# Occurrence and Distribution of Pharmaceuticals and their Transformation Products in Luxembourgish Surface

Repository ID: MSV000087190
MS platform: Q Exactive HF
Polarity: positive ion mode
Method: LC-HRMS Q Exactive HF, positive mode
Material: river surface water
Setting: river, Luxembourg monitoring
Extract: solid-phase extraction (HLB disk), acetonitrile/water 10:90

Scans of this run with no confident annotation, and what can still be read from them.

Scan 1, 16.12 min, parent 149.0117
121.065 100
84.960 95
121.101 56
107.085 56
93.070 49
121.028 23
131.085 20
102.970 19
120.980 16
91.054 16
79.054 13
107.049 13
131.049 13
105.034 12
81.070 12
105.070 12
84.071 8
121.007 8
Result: Mass differences fit C2H4 to 120.980, C2H6O to 102.970. No formula scored well. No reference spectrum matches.

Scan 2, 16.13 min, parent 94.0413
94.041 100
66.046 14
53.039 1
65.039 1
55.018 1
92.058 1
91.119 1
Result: Mass differences fit CO to 66.046. Fragments with one fitting formula: 65.039 C5H5+, 55.018 C3H3O+, 53.039 C4H5+. No formula scored well. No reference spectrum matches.

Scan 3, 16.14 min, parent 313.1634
87.044 100 C4H7O2+
313.162 27 precursor
121.065 5 C8H9O+
299.061 4
Result: Ion formula probably C16H25O6+. (p = 0.67).
Possible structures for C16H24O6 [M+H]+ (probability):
- 2-[2-[2-(2-phenoxyethoxy)ethoxy]ethoxy]ethyl acetate, CC(=O)OCCOCCOCCOCCOc1ccccc1 (in silico), p=0.09
- C=C(C)C(=O)OCC(=C)C(C1COC(C)O1)C1COC(C)O1, p=0.09
- none of these, p=0.82

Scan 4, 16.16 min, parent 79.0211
79.021 100 precursor
63.998 51
61.011 18 C2H5S+
62.019 4
62.990 2
Result: [M+H]+ of C2H6OS: Dimethyl sulfoxide, C[S+](C)[O-]. (p = 0.90).
Possible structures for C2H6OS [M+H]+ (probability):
- Dimethyl sulfoxide, C[S+](C)[O-], p=0.90
- none of these, p=0.10

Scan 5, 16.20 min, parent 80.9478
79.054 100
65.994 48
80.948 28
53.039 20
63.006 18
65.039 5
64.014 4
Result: No formula scored well. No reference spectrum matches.

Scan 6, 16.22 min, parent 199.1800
74.096 100 C4H12N+
199.180 62 precursor
100.076 33 C5H10NO+
157.101 4
171.117 4
143.085 3
Result: Tentatively 3-cyclohexyl-1,1-diethylurea, CCN(CC)C(=O)NC1CCCCC1 or a related isomer (C11H22N2O, [M+H]+). Class: Organic carbonic acids and derivatives. (p = 0.50).
Possible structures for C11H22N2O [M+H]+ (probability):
- 3-cyclohexyl-1,1-diethylurea, CCN(CC)C(=O)NC1CCCCC1, p=0.28
- none of these, p=0.72

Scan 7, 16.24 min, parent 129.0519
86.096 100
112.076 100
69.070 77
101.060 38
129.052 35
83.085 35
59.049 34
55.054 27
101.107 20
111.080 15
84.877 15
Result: Fragments with one fitting formula: 59.049 C3H7O+. No formula scored well. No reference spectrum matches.

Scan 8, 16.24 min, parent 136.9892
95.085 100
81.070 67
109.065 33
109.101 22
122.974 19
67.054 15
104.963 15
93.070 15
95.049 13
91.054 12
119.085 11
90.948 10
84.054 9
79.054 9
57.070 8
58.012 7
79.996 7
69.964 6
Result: Probably not a sample metabolite as such: iron adduct ion, FeC2H9O3+. This scan alone may not settle the call. (p = 0.95)

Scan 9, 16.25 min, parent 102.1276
102.128 100 precursor
74.096 11 C4H12N+
58.065 5 C3H8N+
74.060 4
72.081 2 C4H10N+
56.050 1
85.028 1
Result: Likely Triethylamine, CCN(CC)CC (C6H15N, [M+H]+). Class: Organonitrogen compounds. (p = 0.76).
Possible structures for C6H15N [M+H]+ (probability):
- Triethylamine, CCN(CC)CC, p=0.76
- none of these, p=0.24

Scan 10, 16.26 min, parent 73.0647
55.054 100 C4H7+
73.065 65 precursor
Result: Ion C4H9O+, likely [M+H]+ of C4H8O; structure open. Class: Organooxygen compounds. (p = 0.95).
Possible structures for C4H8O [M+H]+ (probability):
- Butanone, CCC(C)=O, p=0.47
- 2-methylpropanal, CC(C)C=O, p=0.11
- none of these, p=0.42

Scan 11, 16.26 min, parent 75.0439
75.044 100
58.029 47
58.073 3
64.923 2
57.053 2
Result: Ion C3H7O2+, likely [M+H]+ of C3H6O2; structure open.

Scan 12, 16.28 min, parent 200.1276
74.096 100 C4H12N+
200.128 87 precursor
75.100 53
172.096 40 C8H14NO3+
121.065 38 C8H9O+
153.967 31
100.075 23 C5H10NO+
101.079 23
89.059 20 C4H9O2+
183.101 19 C10H15O3+
165.091 16 C10H13O2+
91.966 14
96.044 14 C5H6NO+
135.926 14
72.044 11 C3H6NO+
Result: Ion formula probably C10H18NO3+. (p = 0.89)

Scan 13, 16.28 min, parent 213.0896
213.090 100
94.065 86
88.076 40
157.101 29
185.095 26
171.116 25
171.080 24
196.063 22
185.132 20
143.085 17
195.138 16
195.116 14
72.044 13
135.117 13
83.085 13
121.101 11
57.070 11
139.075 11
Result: Ion formula probably C14H13O2+. This scan alone may not settle the call.

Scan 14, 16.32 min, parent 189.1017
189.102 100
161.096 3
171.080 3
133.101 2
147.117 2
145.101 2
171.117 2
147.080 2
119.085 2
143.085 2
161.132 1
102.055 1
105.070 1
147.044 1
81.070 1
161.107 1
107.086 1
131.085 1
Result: Ion formula probably C11H13N2O+.

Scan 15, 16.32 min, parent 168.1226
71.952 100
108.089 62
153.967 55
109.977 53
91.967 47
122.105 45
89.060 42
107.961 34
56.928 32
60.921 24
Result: Likely inorganic or metal-containing ion. This scan alone may not settle the call. (p = 0.78)

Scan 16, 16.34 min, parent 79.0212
79.021 100 precursor
63.998 52
61.011 18 C2H5S+
62.019 4
62.990 2
Result: [M+H]+ of C2H6OS: Dimethyl sulfoxide, C[S+](C)[O-]. (p = 0.90).
Possible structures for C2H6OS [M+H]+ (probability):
- Dimethyl sulfoxide, C[S+](C)[O-], p=0.90
- none of these, p=0.10

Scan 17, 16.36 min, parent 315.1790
121.065 100 C8H9O+
89.060 48 C4H9O2+
165.091 22 C10H13O2+
133.086 15 C6H13O3+
93.070 10 C7H9+
315.177 10 precursor
297.149 6
269.189 6
147.080 5 C10H11O+
297.184 5
283.134 5
301.145 3
119.085 3
Result: Tentatively 2-[2-[2-[2-(2-phenoxyethoxy)ethoxy]ethoxy]ethoxy]ethanol, OCCOCCOCCOCCOCCOc1ccccc1 or a related isomer (C16H26O6, [M+H]+). Class: Phenol ethers. (p = 0.52).
Possible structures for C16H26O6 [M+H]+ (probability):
- 2-[2-[2-[2-(2-phenoxyethoxy)ethoxy]ethoxy]ethoxy]ethanol, OCCOCCOCCOCCOCCOc1ccccc1, p=0.41
- none of these, p=0.59

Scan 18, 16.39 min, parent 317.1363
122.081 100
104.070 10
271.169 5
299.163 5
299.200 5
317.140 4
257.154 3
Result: Fragments with one fitting formula: 122.081 C4H12NO3+, 104.070 C4H10NO2+. Tentative formulas, best first: C12H22N4O4P+ 0.67. Top candidate: [M+H]+ of C12H21N4O4P. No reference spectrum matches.

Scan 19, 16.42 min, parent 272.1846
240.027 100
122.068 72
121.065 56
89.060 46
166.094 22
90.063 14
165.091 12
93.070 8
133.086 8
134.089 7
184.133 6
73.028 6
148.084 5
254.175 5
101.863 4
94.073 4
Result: Fragments with one fitting formula: 133.086 C6H13O3+, 93.070 C7H9+, 89.060 C4H9O2+, 73.028 C3H5O2+. Often a marker: 89.060 (polyethylene glycol unit); isomers are possible. No formula scored well. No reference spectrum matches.

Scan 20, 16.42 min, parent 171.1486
171.149 100 precursor
89.071 40 C3H9N2O+
72.044 16 C3H6NO+
143.086 5
83.085 4 C6H11+
57.070 4 C4H9+
153.091 3
69.070 3 C5H9+
157.018 3
73.028 3
156.093 3
111.080 2 C7H11O+
125.096 2 C8H13O+
93.070 1
125.132 1
87.044 1
107.086 1
Result: Ion C9H19N2O+, likely [M+H]+ of C9H18N2O; structure open. This scan alone may not settle the call. (p = 0.91).
Possible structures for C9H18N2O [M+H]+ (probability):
- 3-Cyclohexyl-1,1-dimethylurea, CN(C)C(=O)NC1CCCCC1, p=0.29
- none of these, p=0.71

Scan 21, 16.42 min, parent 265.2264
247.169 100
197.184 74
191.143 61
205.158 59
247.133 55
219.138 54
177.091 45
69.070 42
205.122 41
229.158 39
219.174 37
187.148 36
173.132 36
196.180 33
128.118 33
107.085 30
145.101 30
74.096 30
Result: Fragments with one fitting formula: 107.085 C8H11+, 74.096 C4H12N+, 69.070 C5H9+. No formula scored well. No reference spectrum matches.

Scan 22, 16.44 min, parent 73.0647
55.054 100 C4H7+
73.065 67 precursor
53.002 3
Result: Ion C4H9O+, likely [M+H]+ of C4H8O; structure open. Class: Organooxygen compounds. (p = 0.95).
Possible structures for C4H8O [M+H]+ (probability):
- Butanone, CCC(C)=O, p=0.47
- 2-methylpropanal, CC(C)C=O, p=0.11
- none of these, p=0.42

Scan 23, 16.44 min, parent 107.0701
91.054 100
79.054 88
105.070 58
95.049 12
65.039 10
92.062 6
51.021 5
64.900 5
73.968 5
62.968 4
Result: Ion formula probably C4H11O3+. The call may need more than this one scan.

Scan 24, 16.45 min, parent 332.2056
121.065 100 C8H9O+
89.060 62 C4H9O2+
165.091 52 C10H13O2+
133.086 39 C6H13O3+
209.117 11
147.080 6 C10H11O+
93.070 6 C7H9+
315.180 5 C16H27O6+
271.989 5
315.160 5
297.150 4
177.112 4 C8H17O4+
274.004 4
87.044 4
Result: Likely 2-[2-[2-[2-(2-phenoxyethoxy)ethoxy]ethoxy]ethoxy]ethanol, OCCOCCOCCOCCOCCOc1ccccc1 (C16H26O6, [M+NH4]+). Class: Phenol ethers. (p = 0.75).
Possible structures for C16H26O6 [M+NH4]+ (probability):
- 2-[2-[2-[2-(2-phenoxyethoxy)ethoxy]ethoxy]ethoxy]ethanol, OCCOCCOCCOCCOCCOc1ccccc1, p=0.75
- none of these, p=0.25

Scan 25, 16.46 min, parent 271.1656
121.065 100 C8H9O+
89.060 48
271.167 27 precursor
165.091 22 C10H13O2+
93.070 11 C7H9+
133.086 10
147.080 5 C10H11O+
Result: Ion formula probably C16H24NaO2+. Another ion of the same compound would help confirm this. (p = 0.79)
